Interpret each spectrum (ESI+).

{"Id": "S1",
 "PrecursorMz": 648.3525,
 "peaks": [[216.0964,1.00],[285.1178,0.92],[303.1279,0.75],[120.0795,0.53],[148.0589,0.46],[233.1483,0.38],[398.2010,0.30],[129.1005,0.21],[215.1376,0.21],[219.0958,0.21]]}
Not annotated. Eluted at 3.2 min.

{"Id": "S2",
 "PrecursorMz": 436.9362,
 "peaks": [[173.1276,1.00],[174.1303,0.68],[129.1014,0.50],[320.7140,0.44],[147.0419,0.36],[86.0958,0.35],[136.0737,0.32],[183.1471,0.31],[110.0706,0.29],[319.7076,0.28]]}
By mass alone: 110.0706 C5H8N3+, 86.0958 C5H12N+. Commonly read as 110.0706 (histidine immonium), 86.0958 (leucine or isoleucine immonium), though other structures fit. Eluted at 3.2 min.

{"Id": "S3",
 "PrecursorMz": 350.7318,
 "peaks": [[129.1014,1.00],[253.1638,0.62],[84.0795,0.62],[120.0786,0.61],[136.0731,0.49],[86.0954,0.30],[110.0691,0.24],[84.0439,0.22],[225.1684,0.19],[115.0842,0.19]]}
By mass alone: 84.0439 C4H6NO+. Commonly read as 84.0439 (glutamate or glutamine fragment), though other structures fit. Eluted at 3.2 min.

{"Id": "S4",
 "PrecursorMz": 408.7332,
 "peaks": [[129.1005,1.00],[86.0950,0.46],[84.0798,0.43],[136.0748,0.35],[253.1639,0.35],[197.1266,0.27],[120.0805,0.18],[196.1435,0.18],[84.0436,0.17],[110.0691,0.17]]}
By mass alone: 84.0798 C5H10N+, 84.0436 C4H6NO+. Commonly read as 84.0798 (lysine or pipecolate immonium), 84.0436 (glutamate or glutamine fragment), though other structures fit. Eluted at 3.3 min.

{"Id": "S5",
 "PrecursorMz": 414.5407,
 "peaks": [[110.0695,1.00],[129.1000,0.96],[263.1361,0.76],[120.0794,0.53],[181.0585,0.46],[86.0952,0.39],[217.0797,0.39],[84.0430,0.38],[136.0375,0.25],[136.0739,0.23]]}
Not annotated. Eluted at 3.3 min.

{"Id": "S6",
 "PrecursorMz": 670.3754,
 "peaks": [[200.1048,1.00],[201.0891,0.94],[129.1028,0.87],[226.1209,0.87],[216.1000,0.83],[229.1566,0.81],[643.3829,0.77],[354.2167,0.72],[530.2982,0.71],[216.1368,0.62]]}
Not annotated. Eluted at 3.3 min.

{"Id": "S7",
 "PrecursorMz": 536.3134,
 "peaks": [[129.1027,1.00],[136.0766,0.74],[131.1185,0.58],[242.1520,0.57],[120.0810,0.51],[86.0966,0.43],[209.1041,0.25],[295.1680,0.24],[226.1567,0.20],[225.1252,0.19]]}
By mass alone: 131.1185 C6H15N2O+, 86.0966 C5H12N+. Commonly read as 86.0966 (leucine or isoleucine immonium), though other structures fit. Eluted at 3.3 min.

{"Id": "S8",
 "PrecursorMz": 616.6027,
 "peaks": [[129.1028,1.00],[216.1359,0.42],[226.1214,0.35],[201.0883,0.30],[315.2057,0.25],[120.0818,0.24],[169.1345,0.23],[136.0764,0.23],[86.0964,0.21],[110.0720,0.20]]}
By mass alone: 136.0764 C8H10NO+, 86.0964 C5H12N+. Commonly read as 136.0764 (tyrosine immonium), 86.0964 (leucine or isoleucine immonium), though other structures fit. Eluted at 3.3 min.

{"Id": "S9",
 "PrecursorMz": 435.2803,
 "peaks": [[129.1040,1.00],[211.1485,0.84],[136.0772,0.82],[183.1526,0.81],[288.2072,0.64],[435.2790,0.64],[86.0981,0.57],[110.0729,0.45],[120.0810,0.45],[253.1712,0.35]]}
Unassigned. Eluted at 3.5 min.

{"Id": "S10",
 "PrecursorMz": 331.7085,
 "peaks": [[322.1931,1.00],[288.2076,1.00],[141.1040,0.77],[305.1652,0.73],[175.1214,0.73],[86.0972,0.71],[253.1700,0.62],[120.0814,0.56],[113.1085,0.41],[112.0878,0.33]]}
By mass alone: 86.0972 C5H12N+. Commonly read as 86.0972 (leucine or isoleucine immonium), though other structures fit. Eluted at 3.5 min.

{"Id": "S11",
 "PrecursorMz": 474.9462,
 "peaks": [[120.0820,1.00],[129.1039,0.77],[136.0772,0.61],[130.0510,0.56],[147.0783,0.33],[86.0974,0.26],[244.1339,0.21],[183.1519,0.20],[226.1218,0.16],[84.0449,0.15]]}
By mass alone: 84.0449 C4H6NO+. Commonly read as 84.0449 (glutamate or glutamine fragment), though other structures fit. Eluted at 3.5 min.

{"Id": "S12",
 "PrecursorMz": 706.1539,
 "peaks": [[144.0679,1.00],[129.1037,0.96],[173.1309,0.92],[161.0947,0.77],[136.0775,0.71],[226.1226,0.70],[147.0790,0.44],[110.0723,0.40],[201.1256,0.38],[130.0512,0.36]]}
No confident match or formula. Eluted at 3.5 min.

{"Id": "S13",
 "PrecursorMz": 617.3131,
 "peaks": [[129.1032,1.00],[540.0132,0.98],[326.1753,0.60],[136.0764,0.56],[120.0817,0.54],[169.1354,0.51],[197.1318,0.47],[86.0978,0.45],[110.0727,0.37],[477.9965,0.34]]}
Best ion formula, uncertain: C26H45N6O11+. The call may need more than this one scan. Eluted at 3.5 min.

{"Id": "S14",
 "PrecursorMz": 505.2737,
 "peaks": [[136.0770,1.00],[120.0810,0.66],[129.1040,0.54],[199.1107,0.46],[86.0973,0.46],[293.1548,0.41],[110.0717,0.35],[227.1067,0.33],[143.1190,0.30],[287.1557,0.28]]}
No confident match or formula. Eluted at 3.5 min.

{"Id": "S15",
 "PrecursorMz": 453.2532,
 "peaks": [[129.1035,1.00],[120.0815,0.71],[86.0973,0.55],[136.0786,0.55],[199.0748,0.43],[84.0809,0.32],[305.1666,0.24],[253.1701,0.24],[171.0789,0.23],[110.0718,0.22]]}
By mass alone: 84.0809 C5H10N+. Commonly read as 84.0809 (lysine or pipecolate immonium), though other structures fit. Eluted at 3.5 min.

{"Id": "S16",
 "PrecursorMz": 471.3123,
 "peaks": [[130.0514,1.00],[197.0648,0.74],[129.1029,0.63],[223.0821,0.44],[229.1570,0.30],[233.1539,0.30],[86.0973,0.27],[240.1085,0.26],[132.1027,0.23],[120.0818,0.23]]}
Not annotated. Eluted at 3.6 min.

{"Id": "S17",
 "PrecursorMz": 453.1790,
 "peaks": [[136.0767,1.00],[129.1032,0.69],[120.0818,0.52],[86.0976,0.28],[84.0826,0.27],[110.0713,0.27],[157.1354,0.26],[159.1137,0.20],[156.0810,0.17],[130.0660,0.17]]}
By mass alone: 156.0810 C11H10N+. Eluted at 3.6 min.

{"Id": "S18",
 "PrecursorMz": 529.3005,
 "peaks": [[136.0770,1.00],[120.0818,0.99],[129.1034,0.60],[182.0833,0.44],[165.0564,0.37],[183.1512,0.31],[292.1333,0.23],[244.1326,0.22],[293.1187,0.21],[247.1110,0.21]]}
Unknown. Eluted at 3.6 min.

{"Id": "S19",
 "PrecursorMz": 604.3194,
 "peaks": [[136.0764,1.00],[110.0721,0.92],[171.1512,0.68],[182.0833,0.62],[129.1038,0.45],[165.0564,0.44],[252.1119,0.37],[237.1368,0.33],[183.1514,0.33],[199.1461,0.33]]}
By mass alone: 136.0764 C8H10NO+. Commonly read as 136.0764 (tyrosine immonium), though other structures fit. Eluted at 3.7 min.

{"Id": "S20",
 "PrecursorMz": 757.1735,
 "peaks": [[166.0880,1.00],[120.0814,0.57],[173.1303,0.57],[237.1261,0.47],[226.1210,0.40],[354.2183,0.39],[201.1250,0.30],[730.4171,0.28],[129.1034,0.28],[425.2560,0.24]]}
Unknown. Eluted at 3.7 min.

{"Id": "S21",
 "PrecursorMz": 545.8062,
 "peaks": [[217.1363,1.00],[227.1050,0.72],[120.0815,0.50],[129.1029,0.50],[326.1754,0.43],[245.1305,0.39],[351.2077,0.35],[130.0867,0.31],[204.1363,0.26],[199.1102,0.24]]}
By mass alone: 130.0867 C6H12NO2+. Eluted at 3.7 min.

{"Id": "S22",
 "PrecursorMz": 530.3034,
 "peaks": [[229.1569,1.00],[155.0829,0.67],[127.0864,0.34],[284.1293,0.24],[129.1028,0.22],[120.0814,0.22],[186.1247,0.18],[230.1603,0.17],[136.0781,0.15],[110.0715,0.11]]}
By mass alone: 127.0864 C6H11N2O+. Eluted at 3.7 min.

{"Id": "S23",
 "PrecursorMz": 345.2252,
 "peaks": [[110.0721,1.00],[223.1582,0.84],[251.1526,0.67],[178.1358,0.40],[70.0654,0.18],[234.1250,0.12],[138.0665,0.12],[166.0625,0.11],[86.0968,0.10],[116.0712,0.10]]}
Probably not a sample metabolite as such: magnesium adduct ion, MgC13H34N2O5Na+. Eluted at 3.7 min.

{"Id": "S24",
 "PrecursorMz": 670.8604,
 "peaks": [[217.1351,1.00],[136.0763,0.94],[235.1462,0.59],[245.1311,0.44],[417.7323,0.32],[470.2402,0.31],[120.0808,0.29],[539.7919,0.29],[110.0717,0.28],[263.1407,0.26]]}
By mass alone: 136.0763 C8H10NO+. Commonly read as 136.0763 (tyrosine immonium), though other structures fit. Eluted at 3.7 min.

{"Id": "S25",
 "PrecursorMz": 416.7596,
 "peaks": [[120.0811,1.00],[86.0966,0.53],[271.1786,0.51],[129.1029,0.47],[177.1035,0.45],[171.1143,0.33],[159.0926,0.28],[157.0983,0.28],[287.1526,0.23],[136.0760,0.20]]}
By mass alone: 136.0760 C8H10NO+, 86.0966 C5H12N+. Commonly read as 136.0760 (tyrosine immonium), 86.0966 (leucine or isoleucine immonium), though other structures fit. Eluted at 3.8 min.

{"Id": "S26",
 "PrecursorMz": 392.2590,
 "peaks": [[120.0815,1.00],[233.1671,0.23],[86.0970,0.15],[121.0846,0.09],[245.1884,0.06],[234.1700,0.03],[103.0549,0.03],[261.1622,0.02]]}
Ranked ion formulas (unconfirmed): C18H38N3O4S+ 0.55. If right, neutral C18H37N3O4S, [M+H]+. Assuming C18H38N3O4S+: peaks explained: 233.1671 C11H25N2OS+, 86.0970 C5H12N+. Eluted at 3.8 min.

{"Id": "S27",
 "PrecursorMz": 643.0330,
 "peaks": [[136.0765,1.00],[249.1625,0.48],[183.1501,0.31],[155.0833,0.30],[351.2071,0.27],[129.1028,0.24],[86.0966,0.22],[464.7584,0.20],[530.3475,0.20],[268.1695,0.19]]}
By mass alone: 86.0966 C5H12N+. Commonly read as 86.0966 (leucine or isoleucine immonium), though other structures fit. Eluted at 3.8 min.

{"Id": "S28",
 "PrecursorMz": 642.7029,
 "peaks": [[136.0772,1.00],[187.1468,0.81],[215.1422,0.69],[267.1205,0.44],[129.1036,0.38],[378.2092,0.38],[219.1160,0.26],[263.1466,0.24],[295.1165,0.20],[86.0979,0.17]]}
No confident match or formula. Eluted at 3.8 min.

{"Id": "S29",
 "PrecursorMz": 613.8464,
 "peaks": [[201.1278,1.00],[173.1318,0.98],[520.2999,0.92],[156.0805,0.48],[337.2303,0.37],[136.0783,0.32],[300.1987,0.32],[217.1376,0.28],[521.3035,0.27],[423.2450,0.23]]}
By mass alone: 173.1318 C13H17+, 156.0805 C11H10N+. Eluted at 3.8 min.

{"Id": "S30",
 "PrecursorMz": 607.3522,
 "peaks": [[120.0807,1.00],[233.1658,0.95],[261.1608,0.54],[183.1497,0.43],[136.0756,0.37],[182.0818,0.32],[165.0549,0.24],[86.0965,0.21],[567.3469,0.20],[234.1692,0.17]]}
By mass alone: 136.0756 C8H10NO+, 86.0965 C5H12N+. Commonly read as 136.0756 (tyrosine immonium), 86.0965 (leucine or isoleucine immonium), though other structures fit. Eluted at 3.9 min.

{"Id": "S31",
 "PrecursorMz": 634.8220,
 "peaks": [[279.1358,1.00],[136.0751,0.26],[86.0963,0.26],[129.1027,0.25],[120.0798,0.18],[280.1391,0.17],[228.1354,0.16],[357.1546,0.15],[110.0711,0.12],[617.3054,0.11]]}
By mass alone: 110.0711 C5H8N3+, 86.0963 C5H12N+. Commonly read as 86.0963 (leucine or isoleucine immonium), though other structures fit. Eluted at 3.9 min.

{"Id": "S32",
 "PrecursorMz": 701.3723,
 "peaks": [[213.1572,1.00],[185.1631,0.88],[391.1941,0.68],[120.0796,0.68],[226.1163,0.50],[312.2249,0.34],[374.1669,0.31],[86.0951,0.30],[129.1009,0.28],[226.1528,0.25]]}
No annotation. Eluted at 4.2 min.

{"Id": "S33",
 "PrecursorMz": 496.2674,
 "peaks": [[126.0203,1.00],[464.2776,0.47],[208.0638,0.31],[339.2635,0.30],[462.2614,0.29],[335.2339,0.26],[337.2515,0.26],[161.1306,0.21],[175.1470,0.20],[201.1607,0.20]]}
Unknown. Eluted at 4.2 min.

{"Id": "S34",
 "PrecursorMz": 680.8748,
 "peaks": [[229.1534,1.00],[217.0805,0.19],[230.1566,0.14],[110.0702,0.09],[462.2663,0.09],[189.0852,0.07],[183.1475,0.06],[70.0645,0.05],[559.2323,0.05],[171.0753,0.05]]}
By mass alone: 171.0753 C7H11N2O3+, 70.0645 C4H8N+. Eluted at 4.2 min.

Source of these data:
Organism or sample type: Mus musculus
MS platform: impact
Method: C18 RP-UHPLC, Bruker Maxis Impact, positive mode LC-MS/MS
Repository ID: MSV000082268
